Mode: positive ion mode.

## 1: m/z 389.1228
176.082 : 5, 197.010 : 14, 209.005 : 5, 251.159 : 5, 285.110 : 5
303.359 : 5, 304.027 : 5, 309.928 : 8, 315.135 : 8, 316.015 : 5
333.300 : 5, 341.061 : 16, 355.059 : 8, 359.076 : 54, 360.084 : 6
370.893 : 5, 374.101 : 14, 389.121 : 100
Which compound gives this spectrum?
Best ion formula, uncertain: C20H21O8+. (p = 0.60). Eluted at 266 s.
Fragment ions: 285.110 = C17H17O4+ | 359.076 = C18H15O8+ (C2H6 lost) | 389.121 = C20H21O8+ precursor

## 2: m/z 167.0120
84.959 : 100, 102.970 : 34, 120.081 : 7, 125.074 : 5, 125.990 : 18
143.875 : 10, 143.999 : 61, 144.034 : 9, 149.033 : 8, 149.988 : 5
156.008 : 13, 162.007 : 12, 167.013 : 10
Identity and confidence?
Reads as inorganic or metal-containing ion. (p = 0.80). Eluted at 267 s.

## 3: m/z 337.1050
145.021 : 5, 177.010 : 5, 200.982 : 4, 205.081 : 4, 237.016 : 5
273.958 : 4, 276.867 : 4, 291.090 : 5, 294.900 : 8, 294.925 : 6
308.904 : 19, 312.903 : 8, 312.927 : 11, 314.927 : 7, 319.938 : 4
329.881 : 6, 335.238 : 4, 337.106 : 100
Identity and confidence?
The ion is C18H18NaO5+. This ion alone may not settle the call. Eluted at 275 s.

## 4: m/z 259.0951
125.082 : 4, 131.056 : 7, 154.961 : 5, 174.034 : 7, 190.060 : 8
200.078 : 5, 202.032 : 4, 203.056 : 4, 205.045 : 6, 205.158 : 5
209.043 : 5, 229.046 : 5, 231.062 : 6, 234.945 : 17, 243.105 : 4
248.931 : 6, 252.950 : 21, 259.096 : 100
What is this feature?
The ion is C15H15O4+. A better scan would help confirm this. Eluted at 277 s.

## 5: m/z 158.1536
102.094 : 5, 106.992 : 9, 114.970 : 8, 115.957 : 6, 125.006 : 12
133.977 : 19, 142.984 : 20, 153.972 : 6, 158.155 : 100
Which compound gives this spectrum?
Best ion formula, uncertain: C9H20NO+. A better scan would help confirm this. Eluted at 277 s.

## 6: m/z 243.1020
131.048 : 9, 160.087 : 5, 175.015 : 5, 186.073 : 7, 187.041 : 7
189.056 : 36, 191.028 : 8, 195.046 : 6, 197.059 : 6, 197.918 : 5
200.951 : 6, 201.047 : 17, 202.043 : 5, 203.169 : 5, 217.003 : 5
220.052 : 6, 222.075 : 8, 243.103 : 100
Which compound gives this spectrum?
Best ion formula, uncertain: C15H15O3+. Eluted at 281 s.

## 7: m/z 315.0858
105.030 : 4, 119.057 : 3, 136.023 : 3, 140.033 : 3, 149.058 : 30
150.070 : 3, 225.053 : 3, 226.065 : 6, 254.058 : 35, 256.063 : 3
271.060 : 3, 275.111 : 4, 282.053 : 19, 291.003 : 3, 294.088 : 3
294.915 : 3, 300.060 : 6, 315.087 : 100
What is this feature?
Likely formula C17H14O6 ([M+H]+, ion C17H15O6+). (p = 0.83). Eluted at 286 s.
Fragment ions: 149.058 = C9H9O2+ | 225.053 = C14H9O3+ (C3H6O3 lost) | 271.060 = C15H11O5+ (C2H4O lost) | 315.087 = C17H15O6+ precursor

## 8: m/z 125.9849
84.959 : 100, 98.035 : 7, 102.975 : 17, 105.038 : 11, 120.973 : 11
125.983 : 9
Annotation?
Probably not a sample metabolite as such: calcium adduct ion, CaC3H4NO2+. A better scan would help confirm this. (p = 0.79). Eluted at 286 s.

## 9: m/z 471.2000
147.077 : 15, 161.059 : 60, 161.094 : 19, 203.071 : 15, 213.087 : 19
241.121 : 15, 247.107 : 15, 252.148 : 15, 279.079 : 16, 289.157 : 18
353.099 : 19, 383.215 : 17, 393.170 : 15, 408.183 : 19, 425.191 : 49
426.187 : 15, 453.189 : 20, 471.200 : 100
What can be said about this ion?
Best ion formula, uncertain: C26H31O8+. A better scan would help confirm this. Much of the strong signal is not assigned to this ion. Eluted at 291 s.

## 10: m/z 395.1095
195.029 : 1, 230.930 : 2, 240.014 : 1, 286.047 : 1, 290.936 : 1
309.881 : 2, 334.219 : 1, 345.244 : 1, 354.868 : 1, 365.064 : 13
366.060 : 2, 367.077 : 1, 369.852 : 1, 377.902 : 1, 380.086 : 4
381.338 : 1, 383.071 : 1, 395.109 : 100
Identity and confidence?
Likely formula C20H20O7 ([M+Na]+, ion C20H20NaO7+). Class: Flavonoids. (p = 0.74). Eluted at 292 s.
Fragment ions: 195.029 = C9H7O5+ | 365.064 = C18H14NaO7+ (C2H6 lost) | 367.077 = C18H16NaO7+ (C2H4 lost) | 395.109 = C20H20NaO7+ precursor

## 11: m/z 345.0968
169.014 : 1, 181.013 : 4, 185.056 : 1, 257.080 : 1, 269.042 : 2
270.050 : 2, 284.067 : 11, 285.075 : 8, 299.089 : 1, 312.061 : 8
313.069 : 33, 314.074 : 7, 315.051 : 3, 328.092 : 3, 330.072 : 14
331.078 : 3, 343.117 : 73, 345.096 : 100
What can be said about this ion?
The ion is C18H17O7+. (p = 1.00). Eluted at 295 s.
Fragment ions: 181.013 = C8H5O5+ | 285.075 = C16H13O5+ (C2H4O2 lost) | 313.069 = C17H13O6+ (CH4O lost) | 315.051 = C16H11O7+ (C2H6 lost) | 345.096 = C18H17O7+ precursor

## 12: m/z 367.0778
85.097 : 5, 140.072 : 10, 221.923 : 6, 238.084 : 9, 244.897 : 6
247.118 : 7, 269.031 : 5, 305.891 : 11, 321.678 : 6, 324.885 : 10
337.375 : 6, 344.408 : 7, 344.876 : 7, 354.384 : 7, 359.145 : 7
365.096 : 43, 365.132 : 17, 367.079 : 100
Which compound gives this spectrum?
Best ion formula, uncertain: C18H16NaO7+. A better scan would help confirm this. Eluted at 295 s.

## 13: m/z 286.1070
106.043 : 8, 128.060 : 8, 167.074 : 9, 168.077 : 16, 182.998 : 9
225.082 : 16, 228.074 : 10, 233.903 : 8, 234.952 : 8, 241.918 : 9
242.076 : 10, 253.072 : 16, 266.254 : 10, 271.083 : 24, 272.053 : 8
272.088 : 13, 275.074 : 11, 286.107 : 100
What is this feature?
Best ion formula, uncertain: C16H16NO4+. Eluted at 296 s.

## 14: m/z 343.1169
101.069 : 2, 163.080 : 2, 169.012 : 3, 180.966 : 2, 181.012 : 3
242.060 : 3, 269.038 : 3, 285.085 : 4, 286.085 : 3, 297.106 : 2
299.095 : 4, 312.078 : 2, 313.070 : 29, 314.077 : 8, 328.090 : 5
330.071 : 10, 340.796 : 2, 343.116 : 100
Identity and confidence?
Likely formula C19H18O6 ([M+H]+, ion C19H19O6+). (p = 0.84). Eluted at 297 s.
Fragment ions: 169.012 = C7H5O5+ | 181.012 = C8H5O5+ | 313.070 = C17H13O6+ (C2H6 lost) | 343.116 = C19H19O6+ precursor

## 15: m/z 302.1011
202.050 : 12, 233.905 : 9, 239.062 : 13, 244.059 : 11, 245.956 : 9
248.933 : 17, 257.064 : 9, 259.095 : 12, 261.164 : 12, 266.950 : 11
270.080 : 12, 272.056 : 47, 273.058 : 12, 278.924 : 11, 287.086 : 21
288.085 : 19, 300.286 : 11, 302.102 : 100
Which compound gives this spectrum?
Best ion formula, uncertain: C16H16NO5+. Eluted at 298 s.

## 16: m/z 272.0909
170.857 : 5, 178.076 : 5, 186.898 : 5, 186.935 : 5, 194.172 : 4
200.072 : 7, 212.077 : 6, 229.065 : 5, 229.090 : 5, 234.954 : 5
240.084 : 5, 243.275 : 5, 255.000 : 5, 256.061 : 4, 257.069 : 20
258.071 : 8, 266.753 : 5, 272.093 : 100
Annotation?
The ion is C15H14NO4+. A better scan would help confirm this. Eluted at 301 s.

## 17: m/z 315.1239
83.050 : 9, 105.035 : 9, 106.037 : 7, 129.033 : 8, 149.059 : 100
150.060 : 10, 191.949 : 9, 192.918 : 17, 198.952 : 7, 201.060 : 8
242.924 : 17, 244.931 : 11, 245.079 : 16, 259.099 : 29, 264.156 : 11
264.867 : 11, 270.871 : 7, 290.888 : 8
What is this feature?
[M+H]+ of C18H18O5; best candidate, uncertain: Diethylene glycol dibenzoate, O=C(OCCOCCOC(=O)c1ccccc1)c1ccccc1. A better scan would help confirm this. (p = 0.52). Eluted at 305 s.
Chance of each structure for C18H18O5 [M+H]+: 0.52 Diethylene glycol dibenzoate, O=C(OCCOCCOC(=O)c1ccccc1)c1ccccc1 | 0.48 not listed
Fragment ions: 83.050 = C5H7O+ | 129.033 = C9H5O+ | 149.059 = C9H9O2+ | 245.079 = C14H13O4+ (C4H6O lost)

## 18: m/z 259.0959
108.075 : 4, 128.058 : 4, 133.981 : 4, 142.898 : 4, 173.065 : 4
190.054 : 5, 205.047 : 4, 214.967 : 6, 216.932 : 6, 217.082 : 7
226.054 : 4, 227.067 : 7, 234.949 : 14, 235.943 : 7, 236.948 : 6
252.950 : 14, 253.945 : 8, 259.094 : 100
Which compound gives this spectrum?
The ion is C15H15O4+. A better scan would help confirm this. Eluted at 308 s.

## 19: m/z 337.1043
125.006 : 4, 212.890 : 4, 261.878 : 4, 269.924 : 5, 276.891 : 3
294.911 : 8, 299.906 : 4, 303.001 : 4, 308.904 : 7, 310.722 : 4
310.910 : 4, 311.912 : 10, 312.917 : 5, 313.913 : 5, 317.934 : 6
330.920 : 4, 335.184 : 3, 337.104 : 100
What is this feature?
Best ion formula, uncertain: C18H18NaO5+. This ion alone may not settle the call. Eluted at 309 s.

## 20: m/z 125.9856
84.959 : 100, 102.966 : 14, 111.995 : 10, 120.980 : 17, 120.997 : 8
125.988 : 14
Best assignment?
Probably not a sample metabolite as such: calcium adduct ion, CaC3H4NO2+. (p = 0.89). Eluted at 312 s.

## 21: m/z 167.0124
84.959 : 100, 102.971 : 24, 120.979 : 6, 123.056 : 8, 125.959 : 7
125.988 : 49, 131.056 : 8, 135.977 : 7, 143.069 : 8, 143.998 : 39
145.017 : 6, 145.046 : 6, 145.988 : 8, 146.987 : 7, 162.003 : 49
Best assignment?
Reads as inorganic or metal-containing ion. (p = 0.80). Eluted at 313 s.

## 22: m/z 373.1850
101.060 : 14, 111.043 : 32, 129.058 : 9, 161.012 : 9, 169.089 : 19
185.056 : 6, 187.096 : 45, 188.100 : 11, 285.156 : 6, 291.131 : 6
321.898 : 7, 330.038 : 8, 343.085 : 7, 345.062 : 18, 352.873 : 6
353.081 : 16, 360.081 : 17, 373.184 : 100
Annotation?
The ion is C18H29O8+. A better scan would help confirm this. Eluted at 315 s.

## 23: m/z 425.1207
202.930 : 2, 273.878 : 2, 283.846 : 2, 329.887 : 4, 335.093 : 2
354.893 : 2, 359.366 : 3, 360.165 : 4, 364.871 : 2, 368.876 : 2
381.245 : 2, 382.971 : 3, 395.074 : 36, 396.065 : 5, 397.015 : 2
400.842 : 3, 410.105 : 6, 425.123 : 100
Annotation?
Best ion formula, uncertain: C21H22NaO8+. Class: Flavonoids. (p = 0.70). Eluted at 317 s.
Fragment ions: 335.093 = C20H15O5+ (CH7NaO3 lost) | 395.074 = C19H16NaO8+ (C2H6 lost) | 425.123 = C21H22NaO8+ precursor

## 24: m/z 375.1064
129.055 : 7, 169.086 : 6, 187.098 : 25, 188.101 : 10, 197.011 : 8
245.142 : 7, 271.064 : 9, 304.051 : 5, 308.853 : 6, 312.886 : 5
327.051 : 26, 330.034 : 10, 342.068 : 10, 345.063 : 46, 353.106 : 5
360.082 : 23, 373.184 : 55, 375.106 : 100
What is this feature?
Likely formula C19H18O8 ([M+H]+, ion C19H19O8+). Eluted at 318 s.

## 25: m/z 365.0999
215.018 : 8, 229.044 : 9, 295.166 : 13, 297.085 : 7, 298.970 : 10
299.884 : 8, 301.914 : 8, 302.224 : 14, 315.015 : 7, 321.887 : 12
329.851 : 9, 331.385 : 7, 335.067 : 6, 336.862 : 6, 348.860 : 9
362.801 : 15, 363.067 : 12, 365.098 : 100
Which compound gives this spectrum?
The ion is C19H18NaO6+. A better scan would help confirm this. Eluted at 320 s.

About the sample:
Species: Citrus sinensis
Instrument: maXis 4G
Preparation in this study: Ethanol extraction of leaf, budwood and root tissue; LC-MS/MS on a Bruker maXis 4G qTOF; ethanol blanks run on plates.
Extract: ethanol
Disease rating: 3
Setting: orchard grove
Material: Leaf
Strain: Parson Brown scion
Health: Sick
Genotype: rootstock Sour Orange
Dataset: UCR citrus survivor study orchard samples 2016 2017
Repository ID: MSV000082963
